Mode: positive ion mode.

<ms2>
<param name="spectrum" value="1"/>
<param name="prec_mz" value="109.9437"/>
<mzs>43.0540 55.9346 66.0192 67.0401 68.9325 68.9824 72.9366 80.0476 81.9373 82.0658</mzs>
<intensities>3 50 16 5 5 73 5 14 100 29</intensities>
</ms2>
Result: Reads as inorganic or metal-containing ion.

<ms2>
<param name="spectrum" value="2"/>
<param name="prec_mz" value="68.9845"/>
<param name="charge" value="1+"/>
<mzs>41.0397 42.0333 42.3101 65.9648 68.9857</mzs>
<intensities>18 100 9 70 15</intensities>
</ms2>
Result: Reads as inorganic or metal-containing ion. A better scan would help confirm this.

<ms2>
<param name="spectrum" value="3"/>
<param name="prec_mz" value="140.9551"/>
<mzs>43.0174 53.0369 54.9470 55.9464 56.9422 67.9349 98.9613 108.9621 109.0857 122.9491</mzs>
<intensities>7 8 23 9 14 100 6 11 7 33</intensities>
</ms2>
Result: Reads as inorganic or metal-containing ion.

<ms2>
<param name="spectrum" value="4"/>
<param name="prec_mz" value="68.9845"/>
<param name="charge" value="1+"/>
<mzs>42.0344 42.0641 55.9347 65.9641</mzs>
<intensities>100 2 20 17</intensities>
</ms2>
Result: Reads as inorganic or metal-containing ion. A better scan would help confirm this.

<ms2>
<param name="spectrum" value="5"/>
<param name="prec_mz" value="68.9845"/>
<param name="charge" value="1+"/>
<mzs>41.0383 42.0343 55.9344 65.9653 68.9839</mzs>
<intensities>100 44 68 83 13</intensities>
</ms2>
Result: Reads as inorganic or metal-containing ion.

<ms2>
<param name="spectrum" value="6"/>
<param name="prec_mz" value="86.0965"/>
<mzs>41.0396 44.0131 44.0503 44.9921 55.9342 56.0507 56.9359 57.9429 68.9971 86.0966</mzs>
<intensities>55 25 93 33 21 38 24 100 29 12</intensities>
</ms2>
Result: Likely formula C5H11N ([M+H]+, ion C5H12N+).

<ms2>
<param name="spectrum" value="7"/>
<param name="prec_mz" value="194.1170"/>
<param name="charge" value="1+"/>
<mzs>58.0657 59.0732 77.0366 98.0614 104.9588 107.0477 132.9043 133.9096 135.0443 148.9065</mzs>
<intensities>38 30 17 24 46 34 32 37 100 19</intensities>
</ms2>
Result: Likely formula C11H15NO2 ([M+H]+, ion C11H16NO2+).

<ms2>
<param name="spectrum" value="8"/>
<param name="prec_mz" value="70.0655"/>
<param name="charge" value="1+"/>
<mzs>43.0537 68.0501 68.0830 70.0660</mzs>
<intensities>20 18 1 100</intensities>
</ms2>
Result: Composition C4H8N+; not identified further.
Peaks: 70.0660 C4H8N+ precursor; 43.0537 C3H7+

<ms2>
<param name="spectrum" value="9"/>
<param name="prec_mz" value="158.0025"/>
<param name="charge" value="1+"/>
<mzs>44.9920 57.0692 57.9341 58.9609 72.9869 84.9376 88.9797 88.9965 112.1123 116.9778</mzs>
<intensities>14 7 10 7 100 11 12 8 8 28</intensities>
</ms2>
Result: Reads as inorganic or metal-containing ion.

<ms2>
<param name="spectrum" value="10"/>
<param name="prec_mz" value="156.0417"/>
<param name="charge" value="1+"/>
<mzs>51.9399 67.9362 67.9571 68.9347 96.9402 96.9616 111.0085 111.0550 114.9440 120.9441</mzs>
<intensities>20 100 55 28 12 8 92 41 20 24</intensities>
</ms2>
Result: Fragments with one fitting formula: 111.0085 C5H3O3+.

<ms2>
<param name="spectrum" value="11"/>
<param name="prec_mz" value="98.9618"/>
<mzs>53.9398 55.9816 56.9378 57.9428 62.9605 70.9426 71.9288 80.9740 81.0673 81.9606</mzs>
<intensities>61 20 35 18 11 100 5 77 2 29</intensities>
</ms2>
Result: Reads as inorganic or metal-containing ion.

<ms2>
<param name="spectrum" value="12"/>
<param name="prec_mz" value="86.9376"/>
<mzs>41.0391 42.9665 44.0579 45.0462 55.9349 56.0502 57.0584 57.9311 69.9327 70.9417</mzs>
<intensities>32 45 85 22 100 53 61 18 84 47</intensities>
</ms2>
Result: Unassigned.

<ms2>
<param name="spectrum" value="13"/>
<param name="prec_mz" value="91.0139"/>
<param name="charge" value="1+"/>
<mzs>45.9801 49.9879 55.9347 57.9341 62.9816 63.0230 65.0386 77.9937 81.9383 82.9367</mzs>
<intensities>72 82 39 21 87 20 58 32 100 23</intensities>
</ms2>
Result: Reads as inorganic or metal-containing ion.

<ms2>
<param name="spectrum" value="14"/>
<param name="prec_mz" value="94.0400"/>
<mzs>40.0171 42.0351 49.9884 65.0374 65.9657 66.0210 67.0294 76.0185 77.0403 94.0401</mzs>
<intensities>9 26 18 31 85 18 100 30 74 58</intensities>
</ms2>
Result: Best ion formula, uncertain: C4H4N3+. The call may need more than this one scan. Some main peaks are unassigned, so the spectrum may be mixed.

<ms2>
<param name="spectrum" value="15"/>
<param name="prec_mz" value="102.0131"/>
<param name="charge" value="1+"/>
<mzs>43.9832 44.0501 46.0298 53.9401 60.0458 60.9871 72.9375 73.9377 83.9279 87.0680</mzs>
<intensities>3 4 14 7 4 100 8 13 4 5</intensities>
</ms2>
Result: Reads as inorganic or metal-containing ion.

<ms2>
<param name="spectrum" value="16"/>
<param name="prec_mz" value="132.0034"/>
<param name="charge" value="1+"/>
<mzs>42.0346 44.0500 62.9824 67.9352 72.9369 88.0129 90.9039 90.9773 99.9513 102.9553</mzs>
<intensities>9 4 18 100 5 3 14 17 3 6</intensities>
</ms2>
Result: Reads as inorganic or metal-containing ion.

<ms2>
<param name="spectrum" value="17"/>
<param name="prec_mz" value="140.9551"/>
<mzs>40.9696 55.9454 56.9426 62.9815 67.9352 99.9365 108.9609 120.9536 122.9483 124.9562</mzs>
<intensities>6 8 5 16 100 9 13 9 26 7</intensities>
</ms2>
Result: Reads as inorganic or metal-containing ion.

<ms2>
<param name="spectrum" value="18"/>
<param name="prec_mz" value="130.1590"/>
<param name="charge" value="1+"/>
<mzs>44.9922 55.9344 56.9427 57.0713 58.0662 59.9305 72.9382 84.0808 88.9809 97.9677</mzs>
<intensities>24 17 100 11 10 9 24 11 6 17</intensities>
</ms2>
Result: Best ion formula, uncertain: C8H20N+. The call may need more than this one scan. Some main peaks are unassigned, so the spectrum may be mixed.

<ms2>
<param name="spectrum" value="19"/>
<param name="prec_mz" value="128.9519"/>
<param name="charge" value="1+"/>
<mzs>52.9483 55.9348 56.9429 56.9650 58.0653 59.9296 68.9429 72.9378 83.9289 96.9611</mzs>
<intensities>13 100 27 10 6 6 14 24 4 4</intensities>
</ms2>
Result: Reads as inorganic or metal-containing ion.

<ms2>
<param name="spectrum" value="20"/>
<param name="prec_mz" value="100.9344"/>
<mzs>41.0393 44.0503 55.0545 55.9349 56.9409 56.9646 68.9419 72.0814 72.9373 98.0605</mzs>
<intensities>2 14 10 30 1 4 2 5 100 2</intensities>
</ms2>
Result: No confident match or formula.

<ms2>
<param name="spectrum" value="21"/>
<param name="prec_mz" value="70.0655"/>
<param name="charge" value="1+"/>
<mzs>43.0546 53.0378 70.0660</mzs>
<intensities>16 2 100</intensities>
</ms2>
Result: Composition C4H8N+; not identified further.
Peaks: 70.0660 C4H8N+ precursor; 53.0378 C4H5+; 43.0546 C3H7+

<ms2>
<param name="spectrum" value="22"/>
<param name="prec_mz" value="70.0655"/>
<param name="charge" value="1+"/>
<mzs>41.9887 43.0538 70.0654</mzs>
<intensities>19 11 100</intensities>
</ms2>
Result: Composition C4H8N+; not identified further. A better scan would help confirm this.

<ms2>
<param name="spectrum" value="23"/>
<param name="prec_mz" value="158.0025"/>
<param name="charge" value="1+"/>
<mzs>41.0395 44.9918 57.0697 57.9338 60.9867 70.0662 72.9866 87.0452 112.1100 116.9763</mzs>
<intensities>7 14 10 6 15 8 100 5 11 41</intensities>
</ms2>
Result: Reads as inorganic or metal-containing ion.

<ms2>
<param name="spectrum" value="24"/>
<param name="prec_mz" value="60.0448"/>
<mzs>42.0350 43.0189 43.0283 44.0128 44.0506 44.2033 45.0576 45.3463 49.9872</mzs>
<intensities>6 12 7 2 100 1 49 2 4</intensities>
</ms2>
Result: Composition C2H6NO+; not identified further.

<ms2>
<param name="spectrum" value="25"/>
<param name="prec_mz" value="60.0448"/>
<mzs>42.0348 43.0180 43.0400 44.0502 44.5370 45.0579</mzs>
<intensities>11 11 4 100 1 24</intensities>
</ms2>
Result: Composition C2H6NO+; not identified further.

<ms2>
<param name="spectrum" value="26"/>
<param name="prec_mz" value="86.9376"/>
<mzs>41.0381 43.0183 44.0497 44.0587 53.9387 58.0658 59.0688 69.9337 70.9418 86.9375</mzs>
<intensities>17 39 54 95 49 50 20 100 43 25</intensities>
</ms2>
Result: Unassigned.

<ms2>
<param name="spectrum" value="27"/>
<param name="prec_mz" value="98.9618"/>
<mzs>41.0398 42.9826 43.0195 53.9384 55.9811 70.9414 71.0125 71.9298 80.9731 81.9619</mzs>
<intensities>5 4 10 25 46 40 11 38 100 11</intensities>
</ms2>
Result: Reads as inorganic or metal-containing ion.

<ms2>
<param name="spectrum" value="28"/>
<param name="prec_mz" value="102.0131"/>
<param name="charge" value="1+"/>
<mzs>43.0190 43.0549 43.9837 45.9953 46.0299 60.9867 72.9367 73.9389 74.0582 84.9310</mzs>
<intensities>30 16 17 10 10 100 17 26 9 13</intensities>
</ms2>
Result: Reads as inorganic or metal-containing ion.

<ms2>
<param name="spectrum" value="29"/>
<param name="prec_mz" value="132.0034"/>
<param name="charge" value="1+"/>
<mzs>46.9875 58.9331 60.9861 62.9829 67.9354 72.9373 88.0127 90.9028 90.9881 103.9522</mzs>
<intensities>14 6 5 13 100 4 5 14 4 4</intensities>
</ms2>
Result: Reads as inorganic or metal-containing ion.

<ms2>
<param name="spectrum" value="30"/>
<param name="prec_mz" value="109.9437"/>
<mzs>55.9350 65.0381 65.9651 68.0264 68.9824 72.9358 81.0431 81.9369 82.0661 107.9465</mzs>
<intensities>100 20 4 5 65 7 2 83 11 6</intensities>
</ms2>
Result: Reads as inorganic or metal-containing ion.

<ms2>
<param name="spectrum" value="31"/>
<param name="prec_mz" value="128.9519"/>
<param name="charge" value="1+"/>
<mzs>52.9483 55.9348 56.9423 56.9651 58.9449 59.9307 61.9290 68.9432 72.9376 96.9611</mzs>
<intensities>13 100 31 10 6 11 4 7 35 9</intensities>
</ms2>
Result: Reads as inorganic or metal-containing ion.

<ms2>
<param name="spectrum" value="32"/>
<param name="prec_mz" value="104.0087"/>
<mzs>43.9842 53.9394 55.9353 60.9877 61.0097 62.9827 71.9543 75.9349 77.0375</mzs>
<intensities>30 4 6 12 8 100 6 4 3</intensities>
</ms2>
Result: Reads as inorganic or metal-containing ion.

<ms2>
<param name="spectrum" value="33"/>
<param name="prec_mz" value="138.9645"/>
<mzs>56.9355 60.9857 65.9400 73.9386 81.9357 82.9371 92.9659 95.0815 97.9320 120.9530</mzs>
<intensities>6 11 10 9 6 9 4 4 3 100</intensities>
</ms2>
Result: Reads as inorganic or metal-containing ion.

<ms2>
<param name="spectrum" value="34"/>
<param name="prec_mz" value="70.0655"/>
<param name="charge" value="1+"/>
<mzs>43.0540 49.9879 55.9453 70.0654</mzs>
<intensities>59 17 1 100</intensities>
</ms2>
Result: Best ion formula, uncertain: C4H8N+.
Peaks: 70.0654 C4H8N+ precursor; 43.0540 C3H7+

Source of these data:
Species: Homo sapiens
Instrument: 6545 Q-TOF LC/MS
Study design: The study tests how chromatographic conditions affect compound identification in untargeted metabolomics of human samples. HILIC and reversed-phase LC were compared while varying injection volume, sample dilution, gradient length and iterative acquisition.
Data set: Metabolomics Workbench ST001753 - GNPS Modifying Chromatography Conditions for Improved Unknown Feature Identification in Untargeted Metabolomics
